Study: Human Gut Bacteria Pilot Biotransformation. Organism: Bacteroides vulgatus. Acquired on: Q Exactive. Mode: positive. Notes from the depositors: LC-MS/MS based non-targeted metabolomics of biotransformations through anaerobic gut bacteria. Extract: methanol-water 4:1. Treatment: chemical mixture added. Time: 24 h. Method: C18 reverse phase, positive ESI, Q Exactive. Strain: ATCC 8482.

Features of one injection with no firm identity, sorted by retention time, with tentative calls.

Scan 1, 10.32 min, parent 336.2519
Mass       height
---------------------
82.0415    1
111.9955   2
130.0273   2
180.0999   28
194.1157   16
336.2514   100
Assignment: C18H35NNaO3+; most likely C18H35NO3 as [M+Na]+. No structure assigned.
Candidates for C18H35NO3 [M+Na]+, with the chance of each: N-palmitoylglycine, CCCCCCCCCCCCCCCC(=O)NCC(=O)O, p=10%; other, p=90%
Peaks: 336.2514: C18H35NNaO3+ precursor; 194.1157: C9H17NNaO2+; 180.0999: C8H15NNaO2+

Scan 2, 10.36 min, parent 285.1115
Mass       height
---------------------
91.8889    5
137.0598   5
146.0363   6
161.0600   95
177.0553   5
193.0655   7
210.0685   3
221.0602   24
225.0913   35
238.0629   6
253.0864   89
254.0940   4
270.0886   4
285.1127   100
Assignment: Tentatively guaiacyl chalcone, COc1cc(C=CC(O)c2ccc(O)c(OC)c2)ccc1O (C17H18O5, [M+H-H2O]+).
Candidates, with the chance of each: guaiacyl chalcone, COc1cc(C=CC(O)c2ccc(O)c(OC)c2)ccc1O as [M+H-H2O]+, p=54%; COc1cc(C=C=Cc2ccc(O)c(OC)c2)ccc1O as [M+H]+, p=4%; other, p=42%
Peaks: 285.1127: C17H17O4+ precursor; 253.0864: C16H13O3+ (CH4O lost); 225.0913: C15H13O2+ (C2H4O2 lost); 221.0602: C15H9O2+ (C2H8O2 lost); 193.0655: C14H9O+ (C3H8O3 lost); 177.0553: C10H9O3+; 161.0600: C10H9O2+; 137.0598: C8H9O2+

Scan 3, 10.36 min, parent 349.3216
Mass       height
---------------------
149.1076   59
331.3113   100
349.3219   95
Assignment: C22H41N2O+; most likely C22H40N2O as [M+H]+. No structure assigned.
Peaks: 349.3219: C22H41N2O+ precursor; 331.3113: C22H39N2+ (H2O lost); 149.1076: C9H13N2+

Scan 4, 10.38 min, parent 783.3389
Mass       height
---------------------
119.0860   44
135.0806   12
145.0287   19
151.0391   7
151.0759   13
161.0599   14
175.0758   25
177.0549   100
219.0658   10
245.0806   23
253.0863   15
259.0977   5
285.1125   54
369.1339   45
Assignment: By mass alone: 151.0759 C9H11O2+, 135.0806 C9H11O+, 119.0860 C9H11+. Formula: undetermined. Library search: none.

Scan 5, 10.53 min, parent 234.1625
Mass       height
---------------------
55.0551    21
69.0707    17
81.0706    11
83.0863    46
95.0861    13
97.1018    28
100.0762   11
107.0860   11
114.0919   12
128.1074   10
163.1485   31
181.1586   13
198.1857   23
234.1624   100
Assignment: [M+H]+ of C12H24ClNO; a weak lead is 12-chlorododecanamide, NC(=O)CCCCCCCCCCCCl or something close to it.
Candidates for C12H24ClNO [M+H]+, with the chance of each: 12-chlorododecanamide, NC(=O)CCCCCCCCCCCCl, p=64%; other, p=36%
Peaks: 234.1624: C12H25ClNO+ precursor; 198.1857: C12H24NO+ (HCl lost); 128.1074: C7H14NO+; 114.0919: C6H12NO+; 107.0860: C8H11+; 100.0762: C5H10NO+; 97.1018: C7H13+; 95.0861: C7H11+; 83.0863: C6H11+; 81.0706: C6H9+; 69.0707: C5H9+; 55.0551: C4H7+

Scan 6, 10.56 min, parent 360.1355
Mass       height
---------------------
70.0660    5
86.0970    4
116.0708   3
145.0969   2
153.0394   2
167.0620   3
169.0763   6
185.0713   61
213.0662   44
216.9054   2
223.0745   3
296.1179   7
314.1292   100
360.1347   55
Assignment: Likely O=C(NC(Cc1ccccc1)C(=O)O)c1nccc2c1[nH]c1ccccc12 (C21H17N3O3, [M+H]+). Likely class: Carboxylic acids and derivatives.
Candidates for C21H17N3O3 [M+H]+, with the chance of each: O=C(NC(Cc1ccccc1)C(=O)O)c1nccc2c1[nH]c1ccccc12, p=74%; other, p=26%
Peaks: 360.1347: C21H18N3O3+ precursor; 314.1292: C20H16N3O+ (CH2O2 lost); 213.0662: C12H9N2O2+; 185.0713: C11H9N2O+; 169.0763: C11H9N2+; 70.0660: C4H8N+

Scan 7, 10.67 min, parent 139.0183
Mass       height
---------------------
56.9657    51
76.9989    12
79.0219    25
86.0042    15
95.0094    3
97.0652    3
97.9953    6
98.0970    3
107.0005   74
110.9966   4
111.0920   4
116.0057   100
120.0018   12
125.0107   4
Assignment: Reads as calcium adduct ion (CaC4H7N2O+). A better scan would help confirm this.

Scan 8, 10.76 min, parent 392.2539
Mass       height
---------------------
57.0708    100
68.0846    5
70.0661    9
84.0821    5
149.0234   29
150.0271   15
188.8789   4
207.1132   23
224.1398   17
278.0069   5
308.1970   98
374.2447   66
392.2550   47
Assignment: C21H34N3O4+; most likely C21H33N3O4 as [M+H]+. No structure assigned.
Candidates for C21H33N3O4 [M+H]+, with the chance of each: CC(C)(C)C(=O)Nc1cc(NC(=O)C(C)(C)C)c(O)c(NC(=O)C(C)(C)C)c1 (in silico), p=19%; other, p=81%
Peaks: 392.2550: C21H34N3O4+ precursor; 374.2447: C21H32N3O3+ (H2O lost); 308.1970: C16H26N3O3+ (C5H8O lost); 224.1398: C11H18N3O2+; 207.1132: C11H15N2O2+; 149.0234: C8H5O3+; 70.0661: C4H8N+; 57.0708: C4H9+

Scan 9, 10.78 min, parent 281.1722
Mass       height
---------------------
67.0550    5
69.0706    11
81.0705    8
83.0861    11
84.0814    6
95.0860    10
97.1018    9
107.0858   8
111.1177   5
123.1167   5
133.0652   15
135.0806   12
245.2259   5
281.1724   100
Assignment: By mass alone: 123.1167 C9H15+, 111.1177 C8H15+, 97.1018 C7H13+, 95.0860 C7H11+, 84.0814 C5H10N+, 83.0861 C6H11+, 81.0705 C6H9+, 69.0706 C5H9+, 67.0550 C5H7+. Possible markers: 84.0814 (lysine or pipecolate immonium). Formula: undetermined. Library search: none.

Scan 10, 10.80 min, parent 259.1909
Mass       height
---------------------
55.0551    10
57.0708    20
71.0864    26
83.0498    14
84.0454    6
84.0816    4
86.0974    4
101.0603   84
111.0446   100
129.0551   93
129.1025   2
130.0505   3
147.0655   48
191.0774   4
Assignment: Likely Mono(2-ethylhexyl) adipate, CCCCC(CC)COC(=O)CCCCC(=O)O or a close isomer (C14H26O4, [M+H]+). Likely class: Fatty Acyls.
Candidates for C14H26O4 [M+H]+, with the chance of each: Mono(2-ethylhexyl) adipate, CCCCC(CC)COC(=O)CCCCC(=O)O, p=40%; Diisobutyl adipate, CC(C)COC(=O)CCCCC(=O)OCC(C)C, p=4%; other, p=56%
Peaks: 147.0655: C6H11O4+; 129.0551: C6H9O3+; 111.0446: C6H7O2+; 101.0603: C5H9O2+; 83.0498: C5H7O+; 71.0864: C5H11+; 57.0708: C4H9+; 55.0551: C4H7+

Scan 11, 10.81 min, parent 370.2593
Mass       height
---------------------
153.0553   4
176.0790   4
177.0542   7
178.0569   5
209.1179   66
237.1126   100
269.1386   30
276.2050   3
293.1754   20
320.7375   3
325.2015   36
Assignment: Best ion formula, uncertain: C20H36NO5+.
Peaks: 325.2015: C18H29O5+ (C2H7N lost); 293.1754: C17H25O4+ (C3H11NO lost); 269.1386: C14H21O5+; 209.1179: C12H17O3+; 177.0542: C10H9O3+

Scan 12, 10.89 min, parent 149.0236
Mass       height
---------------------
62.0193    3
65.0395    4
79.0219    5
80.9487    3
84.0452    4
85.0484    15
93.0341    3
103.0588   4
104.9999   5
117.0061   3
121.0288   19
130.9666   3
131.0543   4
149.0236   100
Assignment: Precursor loses CO to 121.0288. By mass alone: 93.0341 C6H5O+. Formula: undetermined. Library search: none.

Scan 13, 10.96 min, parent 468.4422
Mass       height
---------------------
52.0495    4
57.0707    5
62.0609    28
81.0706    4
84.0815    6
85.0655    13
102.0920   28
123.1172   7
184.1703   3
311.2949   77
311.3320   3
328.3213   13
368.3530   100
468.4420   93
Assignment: Likely CCCCCCCCCCCCCCCCCC(=O)OCCN1C(C)(C)CC(O)CC1(C)C or a close isomer (C29H57NO3, [M+H]+). Likely class: Fatty Acyls.
Candidates for C29H57NO3 [M+H]+, with the chance of each: CCCCCCCCCCCCCCCCCC(=O)OCCN1C(C)(C)CC(O)CC1(C)C, p=72%; other, p=28%
Peaks: 468.4420: C29H58NO3+ precursor; 368.3530: C23H46NO2+; 328.3213: C20H42NO2+; 311.2949: C20H39O2+; 123.1172: C9H15+; 102.0920: C5H12NO+; 85.0655: C5H9O+; 84.0815: C5H10N+; 81.0706: C6H9+; 62.0609: C2H8NO+; 57.0707: C4H9+

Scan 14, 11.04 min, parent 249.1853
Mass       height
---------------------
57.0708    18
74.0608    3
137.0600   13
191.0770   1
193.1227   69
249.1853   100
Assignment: Likely 3',5'-Bis(tert-butyl)-4'-hydroxyacetophenone, CC(=O)c1cc(C(C)(C)C)c(O)c(C(C)(C)C)c1 (C16H24O2, [M+H]+).
Candidates for C16H24O2 [M+H]+, with the chance of each: 3',5'-Bis(tert-butyl)-4'-hydroxyacetophenone, CC(=O)c1cc(C(C)(C)C)c(O)c(C(C)(C)C)c1, p=76%; 1-(3,5-ditert-butyl-2-hydroxyphenyl)ethanone, CC(=O)c1cc(C(C)(C)C)cc(C(C)(C)C)c1O, p=3%; 7-tert-butyl-2,2,8-trimethyl-3,4-dihydrochromen-6-ol, Cc1c2c(cc(O)c1C(C)(C)C)CCC(C)(C)O2, p=3%; other, p=18%
Peaks: 249.1853: C16H25O2+ precursor; 193.1227: C12H17O2+ (C4H8 lost); 137.0600: C8H9O2+; 57.0708: C4H9+

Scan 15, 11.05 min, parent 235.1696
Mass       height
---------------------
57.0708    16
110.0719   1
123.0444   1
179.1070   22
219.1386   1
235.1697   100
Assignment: Likely 3,5-Ditert-butyl-4-hydroxybenzaldehyde, CC(C)(C)c1cc(C=O)cc(C(C)(C)C)c1O (C15H22O2, [M+H]+).
Candidates for C15H22O2 [M+H]+, with the chance of each: 3,5-Ditert-butyl-4-hydroxybenzaldehyde, CC(C)(C)c1cc(C=O)cc(C(C)(C)C)c1O, p=88%; 3,5-Di-tert-butylsalicylaldehyde, CC(C)(C)c1cc(C=O)c(O)c(C(C)(C)C)c1, p=6%; other, p=6%
Peaks: 235.1697: C15H23O2+ precursor; 179.1070: C11H15O2+ (C4H8 lost); 123.0444: C7H7O2+; 57.0708: C4H9+

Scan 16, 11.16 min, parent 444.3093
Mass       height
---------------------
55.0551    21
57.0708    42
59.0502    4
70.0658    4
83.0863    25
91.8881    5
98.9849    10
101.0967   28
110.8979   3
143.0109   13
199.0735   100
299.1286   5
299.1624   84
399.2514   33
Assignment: C20H47NO7P+; most likely C20H43O7P as [M+NH4]+. No structure assigned. Likely class: Organic phosphoric acids and derivatives.
Peaks: 399.2514: C18H40O7P+ (C2H7N lost); 299.1624: C12H28O6P+; 199.0735: C6H16O5P+; 143.0109: C2H8O5P+; 101.0967: C6H13O+; 98.9849: H4O4P+; 83.0863: C6H11+; 59.0502: C3H7O+; 57.0708: C4H9+; 55.0551: C4H7+

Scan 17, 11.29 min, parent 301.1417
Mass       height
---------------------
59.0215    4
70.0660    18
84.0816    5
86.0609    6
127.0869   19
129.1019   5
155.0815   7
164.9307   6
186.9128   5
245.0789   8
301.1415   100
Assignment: Best ion formula, uncertain: C14H17N6O2+. A better scan would help confirm this.
Candidates for C14H16N6O2 [M+H]+, with the chance of each: CC1(C)NC(=O)N(CCn2nnc(-c3ccccc3)n2)C1=O, p=13%; other, p=87%
Peaks: 301.1415: C14H17N6O2+ precursor; 245.0789: C10H9N6O2+ (C4H8 lost); 155.0815: C7H11N2O2+; 129.1019: C6H13N2O+; 127.0869: C6H11N2O+; 86.0609: C4H8NO+; 84.0816: C5H10N+; 70.0660: C4H8N+

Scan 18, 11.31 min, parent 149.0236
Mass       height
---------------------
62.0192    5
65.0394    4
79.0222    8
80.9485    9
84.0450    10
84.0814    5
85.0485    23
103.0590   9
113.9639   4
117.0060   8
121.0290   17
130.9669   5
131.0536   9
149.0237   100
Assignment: Precursor loses CO to 121.0290. By mass alone: 84.0450 C4H6NO+. Possible markers: 84.0450 (glutamate or glutamine fragment). Formula: undetermined. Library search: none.

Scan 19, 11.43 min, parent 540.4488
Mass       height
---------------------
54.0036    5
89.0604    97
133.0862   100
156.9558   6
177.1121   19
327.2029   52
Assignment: [M+NH4]+ of C28H58O8; a weak lead is CCCCCCCCCCCCCCOCCOCCOCCOCCOCCOCCOCCO or something close to it. Likely class: Organooxygen compounds.
Candidates for C28H58O8 [M+NH4]+, with the chance of each: CCCCCCCCCCCCCCOCCOCCOCCOCCOCCOCCOCCO, p=61%; other, p=39%
Peaks: 327.2029: C14H31O8+

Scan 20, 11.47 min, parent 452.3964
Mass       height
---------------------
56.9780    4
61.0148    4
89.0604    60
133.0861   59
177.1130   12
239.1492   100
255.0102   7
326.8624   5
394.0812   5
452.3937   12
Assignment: Likely CCCCCCCCCCCCCCOCCOCCOCCOCCOCCO or a close isomer (C24H50O6, [M+NH4]+). Likely class: Organooxygen compounds.
Candidates for C24H50O6 [M+NH4]+, with the chance of each: CCCCCCCCCCCCCCOCCOCCOCCOCCOCCO, p=73%; other, p=27%
Peaks: 452.3937: C24H54NO6+ precursor; 239.1492: C10H23O6+

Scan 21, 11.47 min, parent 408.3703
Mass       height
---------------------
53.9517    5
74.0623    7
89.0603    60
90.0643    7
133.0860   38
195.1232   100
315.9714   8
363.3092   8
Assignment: C22H50NO5+; most likely C22H46O5 as [M+NH4]+. No structure assigned. Likely class: Organooxygen compounds.
Candidates for C22H46O5 [M+NH4]+, with the chance of each: 2-[2-[2-(2-tetradecoxyethoxy)ethoxy]ethoxy]ethanol, CCCCCCCCCCCCCCOCCOCCOCCOCCO, p=30%; CCCCCCCCCCCCC(C)OCCOCCOCCOCCO (in silico), p=3%; other, p=67%
Peaks: 195.1232: C8H19O5+

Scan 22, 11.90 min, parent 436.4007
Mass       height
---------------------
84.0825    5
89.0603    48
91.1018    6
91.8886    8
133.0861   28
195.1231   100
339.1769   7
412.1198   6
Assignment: [M+NH4]+ of C24H50O5; a weak lead is 2-[2-[2-(2-hexadecoxyethoxy)ethoxy]ethoxy]ethanol, CCCCCCCCCCCCCCCCOCCOCCOCCOCCO or something close to it. Likely class: Organooxygen compounds.
Candidates for C24H50O5 [M+NH4]+, with the chance of each: 2-[2-[2-(2-hexadecoxyethoxy)ethoxy]ethoxy]ethanol, CCCCCCCCCCCCCCCCOCCOCCOCCOCCO, p=51%; other, p=49%
Peaks: 195.1231: C8H19O5+

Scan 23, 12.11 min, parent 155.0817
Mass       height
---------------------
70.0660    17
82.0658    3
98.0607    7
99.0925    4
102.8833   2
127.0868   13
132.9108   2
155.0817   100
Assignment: Likely Cyclo-prolylglycine, O=C1NCC(=O)N2CCCC12 or a close isomer (C7H10N2O2, [M+H]+). Likely class: Carboxylic acids and derivatives.
Candidates for C7H10N2O2 [M+H]+, with the chance of each: Cyclo-prolylglycine, O=C1NCC(=O)N2CCCC12, p=46%; other, p=54%
Peaks: 155.0817: C7H11N2O2+ precursor; 127.0868: C6H11N2O+ (CO lost); 99.0925: C5H11N2+ (C2O2 lost); 98.0607: C5H8NO+ (C2H3NO lost); 82.0658: C5H8N+ (C2H3NO2 lost); 70.0660: C4H8N+ (C3H3NO2 lost)

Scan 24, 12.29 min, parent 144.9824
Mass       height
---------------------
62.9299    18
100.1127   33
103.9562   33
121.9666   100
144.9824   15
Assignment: Reads as inorganic or metal-containing ion.

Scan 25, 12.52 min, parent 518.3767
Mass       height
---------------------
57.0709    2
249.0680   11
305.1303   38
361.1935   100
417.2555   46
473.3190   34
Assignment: Precursor loses C2H7N to 473.3190. Tentative formulas, best first: C31H53NO3P+ 0.22. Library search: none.

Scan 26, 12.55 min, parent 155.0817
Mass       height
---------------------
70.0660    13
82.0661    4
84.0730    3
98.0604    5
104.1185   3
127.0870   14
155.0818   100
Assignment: Likely Cyclo-prolylglycine, O=C1NCC(=O)N2CCCC12 or a close isomer (C7H10N2O2, [M+H]+).
Candidates for C7H10N2O2 [M+H]+, with the chance of each: Cyclo-prolylglycine, O=C1NCC(=O)N2CCCC12, p=45%; other, p=55%
Peaks: 155.0818: C7H11N2O2+ precursor; 127.0870: C6H11N2O+ (CO lost); 98.0604: C5H8NO+ (C2H3NO lost); 82.0661: C5H8N+ (C2H3NO2 lost); 70.0660: C4H8N+ (C3H3NO2 lost)

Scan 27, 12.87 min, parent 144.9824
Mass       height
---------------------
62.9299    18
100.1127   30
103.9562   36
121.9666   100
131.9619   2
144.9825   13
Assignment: Reads as inorganic or metal-containing ion.

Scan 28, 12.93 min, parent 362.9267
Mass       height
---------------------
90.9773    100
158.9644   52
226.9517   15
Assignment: Reads as salt cluster ion (C5H5O10Na6+).

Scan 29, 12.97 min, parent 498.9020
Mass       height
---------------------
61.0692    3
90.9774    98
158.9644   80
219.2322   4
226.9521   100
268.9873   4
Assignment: Reads as salt cluster ion (C7H3O10F6Na6+).
